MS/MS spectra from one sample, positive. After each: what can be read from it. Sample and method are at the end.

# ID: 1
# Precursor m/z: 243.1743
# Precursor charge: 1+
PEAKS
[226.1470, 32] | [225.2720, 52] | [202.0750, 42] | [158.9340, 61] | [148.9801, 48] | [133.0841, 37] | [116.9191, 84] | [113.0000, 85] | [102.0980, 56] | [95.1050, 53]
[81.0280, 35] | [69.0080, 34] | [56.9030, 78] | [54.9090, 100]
Losses from the precursor: NH3 to 226.1470. RT 58.3 min.

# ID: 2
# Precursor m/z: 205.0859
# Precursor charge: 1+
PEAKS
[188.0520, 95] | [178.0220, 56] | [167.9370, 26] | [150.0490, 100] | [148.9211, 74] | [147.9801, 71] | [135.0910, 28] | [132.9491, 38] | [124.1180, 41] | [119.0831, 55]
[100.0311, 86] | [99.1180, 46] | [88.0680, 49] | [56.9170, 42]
Best ion formula, uncertain: C12H13O3+. Much of the strong signal is not assigned to this ion. RT 58.4 min.

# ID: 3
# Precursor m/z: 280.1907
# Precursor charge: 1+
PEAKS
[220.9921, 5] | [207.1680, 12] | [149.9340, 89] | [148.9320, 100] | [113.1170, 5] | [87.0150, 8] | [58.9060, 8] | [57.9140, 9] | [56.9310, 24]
Best ion formula, uncertain: C16H26NO3+. Much of the strong signal is not assigned to this ion. RT 58.3 min.

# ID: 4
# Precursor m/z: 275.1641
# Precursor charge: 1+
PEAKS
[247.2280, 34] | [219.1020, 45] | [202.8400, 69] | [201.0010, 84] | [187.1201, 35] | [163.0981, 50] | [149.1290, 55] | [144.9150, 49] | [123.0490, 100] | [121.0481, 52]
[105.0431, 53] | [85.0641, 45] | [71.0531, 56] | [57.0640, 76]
Losses from the precursor: C4H8 to 219.1020. RT 58.4 min.

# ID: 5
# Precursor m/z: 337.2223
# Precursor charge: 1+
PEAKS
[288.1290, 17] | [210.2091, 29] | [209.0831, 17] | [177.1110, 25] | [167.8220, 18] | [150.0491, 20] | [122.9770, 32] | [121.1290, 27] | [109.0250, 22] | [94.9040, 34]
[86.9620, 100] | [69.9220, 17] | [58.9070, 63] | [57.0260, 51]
Not annotated. RT 58.3 min.

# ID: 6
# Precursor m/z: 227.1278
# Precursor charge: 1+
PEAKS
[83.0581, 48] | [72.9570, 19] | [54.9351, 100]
Ion formula C12H19O4+; adduct and structure open. A better scan would help confirm this. Much of the strong signal is not assigned to this ion. RT 58.3 min.

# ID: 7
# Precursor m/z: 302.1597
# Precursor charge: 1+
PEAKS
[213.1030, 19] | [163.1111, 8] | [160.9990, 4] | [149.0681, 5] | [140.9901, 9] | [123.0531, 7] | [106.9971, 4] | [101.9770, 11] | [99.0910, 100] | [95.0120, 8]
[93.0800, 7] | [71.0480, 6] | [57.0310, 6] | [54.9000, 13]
Ion formula C14H24NO6+; adduct and structure open. A better scan would help confirm this. Much of the strong signal is not assigned to this ion. RT 58.4 min.

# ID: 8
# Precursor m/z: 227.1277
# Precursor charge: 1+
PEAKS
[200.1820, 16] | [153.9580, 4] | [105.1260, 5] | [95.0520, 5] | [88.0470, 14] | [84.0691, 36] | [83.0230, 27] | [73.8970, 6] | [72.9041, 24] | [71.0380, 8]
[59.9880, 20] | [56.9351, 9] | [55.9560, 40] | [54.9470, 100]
Ion formula C12H19O4+; adduct and structure open. A better scan would help confirm this. Much of the strong signal is not assigned to this ion. RT 58.3 min.

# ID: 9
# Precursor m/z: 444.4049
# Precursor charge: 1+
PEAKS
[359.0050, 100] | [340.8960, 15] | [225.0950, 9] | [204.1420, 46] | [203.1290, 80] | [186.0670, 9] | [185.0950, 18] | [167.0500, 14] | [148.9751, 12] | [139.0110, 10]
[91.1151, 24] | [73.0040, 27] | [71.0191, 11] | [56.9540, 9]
Best ion formula, uncertain: C26H54NO4+. Much of the strong signal is not assigned to this ion. RT 58.4 min.

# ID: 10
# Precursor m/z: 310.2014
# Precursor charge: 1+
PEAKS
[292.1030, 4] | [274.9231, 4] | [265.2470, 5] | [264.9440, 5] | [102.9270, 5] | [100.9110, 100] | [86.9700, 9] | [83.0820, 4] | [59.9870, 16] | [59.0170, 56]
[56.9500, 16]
Best ion formula, uncertain: C17H28NO4+. Much of the strong signal is not assigned to this ion. RT 58.4 min.

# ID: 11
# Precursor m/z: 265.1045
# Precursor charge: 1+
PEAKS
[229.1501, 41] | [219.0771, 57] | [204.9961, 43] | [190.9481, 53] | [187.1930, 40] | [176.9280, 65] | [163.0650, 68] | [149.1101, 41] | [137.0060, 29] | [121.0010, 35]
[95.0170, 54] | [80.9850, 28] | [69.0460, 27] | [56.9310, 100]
Unassigned. RT 58.4 min.

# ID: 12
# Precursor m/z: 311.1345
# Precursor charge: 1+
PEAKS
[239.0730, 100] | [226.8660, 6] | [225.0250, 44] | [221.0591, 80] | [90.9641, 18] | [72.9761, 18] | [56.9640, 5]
Likely siloxane background ion. A better scan would help confirm this. RT 58.4 min.

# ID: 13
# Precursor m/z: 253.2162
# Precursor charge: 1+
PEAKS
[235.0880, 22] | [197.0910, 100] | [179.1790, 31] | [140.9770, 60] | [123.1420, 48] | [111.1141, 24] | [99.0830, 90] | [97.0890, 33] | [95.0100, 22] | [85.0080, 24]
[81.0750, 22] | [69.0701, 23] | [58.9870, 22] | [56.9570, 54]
Best ion formula, uncertain: C16H29O2+. Much of the strong signal is not assigned to this ion. RT 58.4 min.

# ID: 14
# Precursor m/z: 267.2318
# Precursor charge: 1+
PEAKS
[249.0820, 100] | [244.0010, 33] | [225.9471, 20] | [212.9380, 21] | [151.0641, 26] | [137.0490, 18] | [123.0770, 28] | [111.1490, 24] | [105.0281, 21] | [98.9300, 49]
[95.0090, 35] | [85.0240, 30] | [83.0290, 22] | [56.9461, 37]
Best ion formula, uncertain: C17H31O2+. Much of the strong signal is not assigned to this ion. RT 58.4 min.

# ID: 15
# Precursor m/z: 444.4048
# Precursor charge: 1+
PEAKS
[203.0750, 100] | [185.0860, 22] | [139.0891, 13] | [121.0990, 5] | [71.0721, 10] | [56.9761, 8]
Ion formula C26H54NO4+; adduct and structure open. A better scan would help confirm this. Much of the strong signal is not assigned to this ion. RT 58.4 min.

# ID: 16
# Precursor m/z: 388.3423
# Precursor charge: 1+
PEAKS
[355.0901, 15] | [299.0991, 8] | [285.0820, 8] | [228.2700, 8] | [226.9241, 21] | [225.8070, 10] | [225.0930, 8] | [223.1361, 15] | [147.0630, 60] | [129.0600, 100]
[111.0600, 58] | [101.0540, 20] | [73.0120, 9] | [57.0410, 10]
Best ion formula, uncertain: C22H46NO4+. A better scan would help confirm this. Much of the strong signal is not assigned to this ion. RT 58.4 min.

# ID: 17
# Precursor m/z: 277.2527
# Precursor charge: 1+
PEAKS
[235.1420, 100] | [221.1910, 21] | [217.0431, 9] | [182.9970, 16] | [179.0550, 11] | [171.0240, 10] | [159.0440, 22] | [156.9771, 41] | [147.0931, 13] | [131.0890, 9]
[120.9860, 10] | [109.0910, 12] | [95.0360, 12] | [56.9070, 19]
Best ion formula, uncertain: C19H33O+. Much of the strong signal is not assigned to this ion. RT 58.3 min.

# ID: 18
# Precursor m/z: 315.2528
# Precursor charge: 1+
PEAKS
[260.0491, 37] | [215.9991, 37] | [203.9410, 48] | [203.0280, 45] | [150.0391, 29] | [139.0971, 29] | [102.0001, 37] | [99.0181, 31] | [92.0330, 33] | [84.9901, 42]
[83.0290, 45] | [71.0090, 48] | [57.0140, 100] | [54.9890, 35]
Best ion formula, uncertain: C18H35O4+. A better scan would help confirm this. Much of the strong signal is not assigned to this ion. RT 58.4 min.

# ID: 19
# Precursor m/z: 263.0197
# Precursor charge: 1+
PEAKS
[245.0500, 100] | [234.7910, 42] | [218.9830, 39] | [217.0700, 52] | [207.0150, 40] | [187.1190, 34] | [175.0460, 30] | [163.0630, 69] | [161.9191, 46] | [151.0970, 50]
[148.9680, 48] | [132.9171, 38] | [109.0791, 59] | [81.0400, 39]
Unassigned. RT 58.4 min.

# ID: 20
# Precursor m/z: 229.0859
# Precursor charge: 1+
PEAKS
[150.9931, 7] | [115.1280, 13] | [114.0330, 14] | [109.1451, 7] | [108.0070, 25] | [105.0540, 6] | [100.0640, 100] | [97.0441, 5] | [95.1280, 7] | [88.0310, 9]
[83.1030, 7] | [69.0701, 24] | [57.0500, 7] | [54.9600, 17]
Not annotated. RT 58.3 min.

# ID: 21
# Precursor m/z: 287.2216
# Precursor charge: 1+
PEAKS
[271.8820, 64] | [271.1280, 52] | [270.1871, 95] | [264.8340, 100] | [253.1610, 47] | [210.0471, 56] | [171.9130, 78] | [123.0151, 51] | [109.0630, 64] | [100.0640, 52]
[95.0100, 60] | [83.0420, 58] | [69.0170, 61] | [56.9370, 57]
Best ion formula, uncertain: C16H31O4+. A better scan would help confirm this. Much of the strong signal is not assigned to this ion. RT 58.4 min.

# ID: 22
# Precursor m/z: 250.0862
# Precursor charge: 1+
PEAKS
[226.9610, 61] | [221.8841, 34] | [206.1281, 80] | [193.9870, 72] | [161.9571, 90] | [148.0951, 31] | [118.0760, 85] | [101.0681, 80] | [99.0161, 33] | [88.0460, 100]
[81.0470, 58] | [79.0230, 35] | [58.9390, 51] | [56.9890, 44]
No confident match or formula. RT 58.3 min.

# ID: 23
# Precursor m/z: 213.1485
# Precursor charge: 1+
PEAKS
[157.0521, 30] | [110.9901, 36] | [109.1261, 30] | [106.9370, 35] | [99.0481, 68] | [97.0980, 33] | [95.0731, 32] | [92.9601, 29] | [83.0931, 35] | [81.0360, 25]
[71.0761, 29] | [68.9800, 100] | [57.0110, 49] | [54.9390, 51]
Best ion formula, uncertain: C12H21O3+. The call may need more than this one scan. Much of the strong signal is not assigned to this ion. RT 58.4 min.

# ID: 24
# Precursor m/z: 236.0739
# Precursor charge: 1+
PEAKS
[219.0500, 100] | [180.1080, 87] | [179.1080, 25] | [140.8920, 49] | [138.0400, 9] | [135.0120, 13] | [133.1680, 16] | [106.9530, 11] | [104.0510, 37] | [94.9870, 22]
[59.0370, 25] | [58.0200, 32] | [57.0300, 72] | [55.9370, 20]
Best ion formula, uncertain: C12H14NO2S+. A better scan would help confirm this. RT 58.3 min.

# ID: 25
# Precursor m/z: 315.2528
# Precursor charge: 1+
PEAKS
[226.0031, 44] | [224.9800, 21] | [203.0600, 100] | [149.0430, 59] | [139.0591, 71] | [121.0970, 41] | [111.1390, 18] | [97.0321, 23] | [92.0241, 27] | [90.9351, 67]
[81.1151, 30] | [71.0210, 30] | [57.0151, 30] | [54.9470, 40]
Best ion formula, uncertain: C18H35O4+. A better scan would help confirm this. Much of the strong signal is not assigned to this ion. RT 58.4 min.

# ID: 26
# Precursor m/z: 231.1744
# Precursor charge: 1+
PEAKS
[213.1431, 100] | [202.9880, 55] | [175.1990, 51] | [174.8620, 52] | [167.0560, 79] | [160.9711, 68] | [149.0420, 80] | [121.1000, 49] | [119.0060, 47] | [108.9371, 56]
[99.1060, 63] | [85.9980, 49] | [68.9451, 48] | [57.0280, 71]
Best ion formula, uncertain: C16H23O+. Another ion of the same compound would help confirm this. RT 58.3 min.

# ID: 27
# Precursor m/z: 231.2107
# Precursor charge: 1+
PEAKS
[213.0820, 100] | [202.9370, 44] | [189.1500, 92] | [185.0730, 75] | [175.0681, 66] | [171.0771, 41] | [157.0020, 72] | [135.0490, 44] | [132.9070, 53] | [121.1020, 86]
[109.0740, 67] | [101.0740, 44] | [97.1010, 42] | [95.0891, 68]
Unassigned. RT 58.4 min.

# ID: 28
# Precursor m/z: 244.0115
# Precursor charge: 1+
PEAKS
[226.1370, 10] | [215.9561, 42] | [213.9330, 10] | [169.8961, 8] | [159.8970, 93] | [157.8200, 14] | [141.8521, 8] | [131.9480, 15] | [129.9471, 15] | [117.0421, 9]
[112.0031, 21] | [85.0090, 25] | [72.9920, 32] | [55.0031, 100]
Not annotated. RT 58.3 min.

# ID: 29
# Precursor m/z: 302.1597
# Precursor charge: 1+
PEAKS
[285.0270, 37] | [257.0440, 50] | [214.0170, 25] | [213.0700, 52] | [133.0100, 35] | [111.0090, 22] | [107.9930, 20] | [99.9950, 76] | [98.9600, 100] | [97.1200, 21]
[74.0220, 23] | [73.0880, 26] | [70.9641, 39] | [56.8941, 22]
Ion formula C14H24NO6+; adduct and structure open. A better scan would help confirm this. Much of the strong signal is not assigned to this ion. RT 58.4 min.

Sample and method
Species: Homo sapiens
MS platform: Orbitrap Eclipse
Preparation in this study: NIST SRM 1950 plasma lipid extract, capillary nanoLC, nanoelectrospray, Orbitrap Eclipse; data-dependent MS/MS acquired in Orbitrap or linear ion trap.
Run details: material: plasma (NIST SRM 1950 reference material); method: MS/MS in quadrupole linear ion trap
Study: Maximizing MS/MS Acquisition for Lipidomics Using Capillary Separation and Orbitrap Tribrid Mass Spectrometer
Tags: lipidomics, nanoLC, tribrid instrument
